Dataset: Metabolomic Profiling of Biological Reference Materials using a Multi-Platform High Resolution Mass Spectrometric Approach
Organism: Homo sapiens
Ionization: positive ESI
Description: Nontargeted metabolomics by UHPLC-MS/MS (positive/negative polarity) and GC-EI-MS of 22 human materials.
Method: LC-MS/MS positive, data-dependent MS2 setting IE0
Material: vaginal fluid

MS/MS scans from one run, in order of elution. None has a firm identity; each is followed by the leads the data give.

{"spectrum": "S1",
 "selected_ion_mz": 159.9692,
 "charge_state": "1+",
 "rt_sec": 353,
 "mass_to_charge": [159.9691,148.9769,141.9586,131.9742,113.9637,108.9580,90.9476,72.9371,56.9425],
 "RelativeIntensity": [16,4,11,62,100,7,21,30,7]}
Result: Reads as inorganic or metal-containing ion. (p = 0.80)

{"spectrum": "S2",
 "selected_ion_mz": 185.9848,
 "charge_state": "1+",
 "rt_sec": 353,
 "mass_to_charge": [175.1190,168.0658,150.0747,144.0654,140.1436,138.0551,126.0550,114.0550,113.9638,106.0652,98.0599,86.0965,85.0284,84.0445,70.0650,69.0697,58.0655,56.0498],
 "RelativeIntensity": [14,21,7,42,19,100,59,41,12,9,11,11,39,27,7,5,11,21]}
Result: Likely iron adduct ion: FeC5H8NO3+. This scan alone may not settle the call. (p = 0.89)

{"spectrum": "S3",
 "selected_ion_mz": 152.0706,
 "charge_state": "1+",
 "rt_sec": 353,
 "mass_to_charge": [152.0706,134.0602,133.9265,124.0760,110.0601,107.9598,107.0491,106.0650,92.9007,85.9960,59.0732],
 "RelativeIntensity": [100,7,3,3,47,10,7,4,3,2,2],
 "label": ["precursor","C8H8NO+","","C7H10NO+","C6H8NO+","","C7H7O+","C7H8N+","","",""]}
Result: [M+H]+ of C8H9NO2; probably Acetaminophen, CC(=O)Nc1ccc(O)cc1 or a near isomer. (p = 0.75).
Chance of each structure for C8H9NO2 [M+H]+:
  Acetaminophen, CC(=O)Nc1ccc(O)cc1: 0.37
  none of these: 0.63

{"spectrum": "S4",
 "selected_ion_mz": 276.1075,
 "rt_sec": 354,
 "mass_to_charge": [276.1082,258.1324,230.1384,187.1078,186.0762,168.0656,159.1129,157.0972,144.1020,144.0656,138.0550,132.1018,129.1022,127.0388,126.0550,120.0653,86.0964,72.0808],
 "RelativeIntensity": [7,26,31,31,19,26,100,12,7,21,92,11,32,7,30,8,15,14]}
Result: The ion is C11H18NO7+.

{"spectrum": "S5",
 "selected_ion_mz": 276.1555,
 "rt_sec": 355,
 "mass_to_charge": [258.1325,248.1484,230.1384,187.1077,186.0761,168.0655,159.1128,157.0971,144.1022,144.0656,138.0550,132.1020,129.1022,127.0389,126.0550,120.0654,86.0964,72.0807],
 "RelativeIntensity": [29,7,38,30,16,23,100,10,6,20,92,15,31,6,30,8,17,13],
 "label": ["","","","C8H15N2O3+","C8H12NO4+","C8H10NO3+","C7H15N2O2+","C7H13N2O2+","C7H14NO2+","C6H10NO3+","C7H8NO2+","C6H14NO2+","C6H13N2O+","C6H7O3+","C6H8NO2+","C4H10NO3+","C5H12N+","C4H10N+"]}
Result: Tentative composition C11H22N3O5+. (p = 0.59)

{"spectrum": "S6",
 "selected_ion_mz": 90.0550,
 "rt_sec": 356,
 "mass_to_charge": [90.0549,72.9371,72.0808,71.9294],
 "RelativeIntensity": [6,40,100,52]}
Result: Tentative composition C3H8NO2+. Much of the strong signal is not assigned to this ion.

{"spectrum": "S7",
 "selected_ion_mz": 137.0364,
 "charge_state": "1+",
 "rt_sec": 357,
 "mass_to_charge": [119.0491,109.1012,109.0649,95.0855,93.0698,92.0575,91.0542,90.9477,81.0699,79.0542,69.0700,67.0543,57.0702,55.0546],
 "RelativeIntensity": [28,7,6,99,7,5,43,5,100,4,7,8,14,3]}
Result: Losses from the precursor: HPO3 to 57.0702. Small ions: 69.0700 C5H9+, 57.0702 C4H9+.

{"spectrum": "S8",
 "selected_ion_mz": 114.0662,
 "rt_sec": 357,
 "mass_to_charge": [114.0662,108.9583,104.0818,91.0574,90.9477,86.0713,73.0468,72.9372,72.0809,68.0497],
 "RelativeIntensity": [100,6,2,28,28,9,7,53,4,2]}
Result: Tentative composition C4H8N3O+. The call may need more than this one scan. Much of the strong signal is not assigned to this ion.

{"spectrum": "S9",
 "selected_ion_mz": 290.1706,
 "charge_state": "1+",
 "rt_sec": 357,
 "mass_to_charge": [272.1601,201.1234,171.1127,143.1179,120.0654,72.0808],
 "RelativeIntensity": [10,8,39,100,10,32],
 "label": ["C12H22N3O4+","C9H17N2O3+","C8H15N2O2+","C7H15N2O+","C4H10NO3+","C4H10N+"]}
Result: Tentatively Val-Ala-Thr, CC(NC(=O)C(N)C(C)C)C(=O)NC(C(=O)O)C(C)O or a related isomer (C12H23N3O5, [M+H]+). (p = 0.56).
Chance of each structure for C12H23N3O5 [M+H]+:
  Val-Ala-Thr, CC(NC(=O)C(N)C(C)C)C(=O)NC(C(=O)O)C(C)O: 0.56
  Ala-Val-Thr, CC(N)C(=O)NC(C(=O)NC(C(=O)O)C(C)O)C(C)C: 0.03
  none of these: 0.41

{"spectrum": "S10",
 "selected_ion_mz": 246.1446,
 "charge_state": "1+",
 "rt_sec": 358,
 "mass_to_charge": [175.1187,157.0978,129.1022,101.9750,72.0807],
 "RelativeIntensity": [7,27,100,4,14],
 "label": ["","C7H13N2O2+","C6H13N2O+","","C4H10N+"]}
Result: Ion C10H20N3O4+, likely [M+H]+ of C10H19N3O4; structure open. Likely class: Carboxylic acids and derivatives. (p = 0.88).
Chance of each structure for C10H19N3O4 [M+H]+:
  Gly-Val-Ala, CC(NC(=O)C(NC(=O)CN)C(C)C)C(=O)O: 0.13
  none of these: 0.87

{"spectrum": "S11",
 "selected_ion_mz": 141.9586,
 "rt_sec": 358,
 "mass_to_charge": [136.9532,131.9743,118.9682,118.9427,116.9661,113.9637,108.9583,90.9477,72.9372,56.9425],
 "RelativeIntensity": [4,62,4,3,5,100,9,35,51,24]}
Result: Reads as inorganic or metal-containing ion. (p = 0.80)

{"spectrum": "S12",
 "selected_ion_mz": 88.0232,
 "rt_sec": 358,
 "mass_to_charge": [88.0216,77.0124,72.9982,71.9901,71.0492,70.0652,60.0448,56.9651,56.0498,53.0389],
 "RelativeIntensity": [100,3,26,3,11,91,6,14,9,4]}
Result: Small ions: 56.0498 C3H6N+.

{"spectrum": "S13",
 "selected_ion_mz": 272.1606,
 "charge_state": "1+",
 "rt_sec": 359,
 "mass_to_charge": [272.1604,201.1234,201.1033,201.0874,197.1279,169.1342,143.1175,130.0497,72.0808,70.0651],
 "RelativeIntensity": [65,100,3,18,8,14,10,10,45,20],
 "label": ["precursor","C9H17N2O3+","","C8H13N2O4+","C10H17N2O2+","C9H17N2O+","C7H15N2O+","C5H8NO3+","C4H10N+","C4H8N+"]}
Result: Tentative composition C12H22N3O4+. (p = 0.58)

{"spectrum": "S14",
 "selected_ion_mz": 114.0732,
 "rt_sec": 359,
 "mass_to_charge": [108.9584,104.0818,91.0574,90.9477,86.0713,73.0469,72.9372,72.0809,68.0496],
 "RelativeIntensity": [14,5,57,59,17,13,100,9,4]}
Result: No confident match or formula.

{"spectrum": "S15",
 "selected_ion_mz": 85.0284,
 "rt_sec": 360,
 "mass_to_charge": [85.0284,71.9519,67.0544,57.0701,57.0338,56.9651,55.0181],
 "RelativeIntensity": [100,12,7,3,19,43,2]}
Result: Ion C4H5O2+, likely [M+H]+ of C4H4O2; structure open.

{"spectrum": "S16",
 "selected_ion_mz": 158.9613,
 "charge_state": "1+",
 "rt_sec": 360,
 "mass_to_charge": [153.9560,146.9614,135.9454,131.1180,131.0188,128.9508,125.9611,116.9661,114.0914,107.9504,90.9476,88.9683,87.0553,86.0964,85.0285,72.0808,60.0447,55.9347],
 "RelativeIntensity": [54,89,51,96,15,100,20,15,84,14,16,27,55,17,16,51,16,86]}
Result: Reads as inorganic or metal-containing ion. (p = 0.80)

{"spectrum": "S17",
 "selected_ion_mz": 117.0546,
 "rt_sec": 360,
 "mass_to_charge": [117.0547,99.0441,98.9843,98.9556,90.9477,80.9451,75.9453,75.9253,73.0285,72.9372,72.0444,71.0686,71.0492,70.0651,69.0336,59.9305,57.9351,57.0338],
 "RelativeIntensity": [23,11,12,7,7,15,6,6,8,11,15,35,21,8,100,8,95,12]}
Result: Ion C5H9O3+, likely [M+H]+ of C5H8O3; structure open.

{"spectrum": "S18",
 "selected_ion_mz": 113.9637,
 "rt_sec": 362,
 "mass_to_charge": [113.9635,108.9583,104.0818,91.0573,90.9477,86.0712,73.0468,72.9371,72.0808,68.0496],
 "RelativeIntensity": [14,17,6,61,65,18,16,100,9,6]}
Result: Likely iron adduct ion: FeC2H4NO+. (p = 0.97)

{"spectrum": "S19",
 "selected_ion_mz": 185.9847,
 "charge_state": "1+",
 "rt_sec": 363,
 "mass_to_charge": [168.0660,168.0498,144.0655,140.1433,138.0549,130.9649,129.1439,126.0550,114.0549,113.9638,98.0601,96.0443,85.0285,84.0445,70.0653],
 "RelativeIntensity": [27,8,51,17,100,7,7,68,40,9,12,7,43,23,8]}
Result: Likely iron adduct ion: FeC5H8NO3+. This scan alone may not settle the call. (p = 0.89)

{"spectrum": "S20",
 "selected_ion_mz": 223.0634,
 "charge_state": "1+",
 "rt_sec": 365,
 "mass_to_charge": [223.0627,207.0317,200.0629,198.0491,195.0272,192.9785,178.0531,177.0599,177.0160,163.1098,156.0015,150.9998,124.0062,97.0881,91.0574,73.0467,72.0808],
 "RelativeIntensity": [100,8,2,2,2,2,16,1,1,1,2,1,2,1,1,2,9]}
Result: Reads as metal adduct ion. This scan alone may not settle the call. (p = 0.86)

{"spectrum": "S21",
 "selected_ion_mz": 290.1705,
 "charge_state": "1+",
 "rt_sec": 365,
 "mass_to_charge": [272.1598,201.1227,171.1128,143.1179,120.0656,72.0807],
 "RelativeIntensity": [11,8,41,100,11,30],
 "label": ["C12H22N3O4+","C9H17N2O3+","C8H15N2O2+","C7H15N2O+","C4H10NO3+","C4H10N+"]}
Result: Tentatively Val-Ala-Thr, CC(NC(=O)C(N)C(C)C)C(=O)NC(C(=O)O)C(C)O or a related isomer (C12H23N3O5, [M+H]+). (p = 0.56).
Chance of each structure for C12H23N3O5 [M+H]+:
  Val-Ala-Thr, CC(NC(=O)C(N)C(C)C)C(=O)NC(C(=O)O)C(C)O: 0.56
  Ala-Val-Thr, CC(N)C(=O)NC(C(=O)NC(C(=O)O)C(C)O)C(C)C: 0.03
  none of these: 0.41

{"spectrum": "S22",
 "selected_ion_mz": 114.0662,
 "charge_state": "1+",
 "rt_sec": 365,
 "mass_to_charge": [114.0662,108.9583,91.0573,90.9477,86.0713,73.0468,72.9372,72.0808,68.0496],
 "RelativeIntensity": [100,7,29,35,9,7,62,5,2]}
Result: Tentative composition C4H8N3O+. The call may need more than this one scan. Much of the strong signal is not assigned to this ion.

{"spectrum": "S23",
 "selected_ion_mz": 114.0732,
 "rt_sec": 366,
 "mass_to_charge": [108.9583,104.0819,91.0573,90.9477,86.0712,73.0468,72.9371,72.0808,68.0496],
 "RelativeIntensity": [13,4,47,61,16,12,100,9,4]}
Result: No confident match or formula.

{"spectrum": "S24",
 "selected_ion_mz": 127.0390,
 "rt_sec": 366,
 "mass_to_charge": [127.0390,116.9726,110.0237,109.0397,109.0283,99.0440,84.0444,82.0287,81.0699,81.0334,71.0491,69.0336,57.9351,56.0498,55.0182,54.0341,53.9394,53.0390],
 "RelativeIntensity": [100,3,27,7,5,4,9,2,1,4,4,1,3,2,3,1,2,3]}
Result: The ion is C6H7O3+.

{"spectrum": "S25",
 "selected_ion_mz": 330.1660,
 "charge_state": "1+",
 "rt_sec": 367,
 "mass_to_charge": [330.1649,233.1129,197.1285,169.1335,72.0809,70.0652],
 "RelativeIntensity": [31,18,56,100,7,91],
 "label": ["precursor","C9H17N2O5+","C10H17N2O2+","C9H17N2O+","C4H10N+","C4H8N+"]}
Result: [M+H]+ of C14H23N3O6; probably Pro-Val-Asp, CC(C)C(NC(=O)C1CCCN1)C(=O)NC(CC(=O)O)C(=O)O or a near isomer. (p = 0.72).
Chance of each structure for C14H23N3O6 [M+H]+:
  Pro-Val-Asp, CC(C)C(NC(=O)C1CCCN1)C(=O)NC(CC(=O)O)C(=O)O: 0.72
  none of these: 0.28
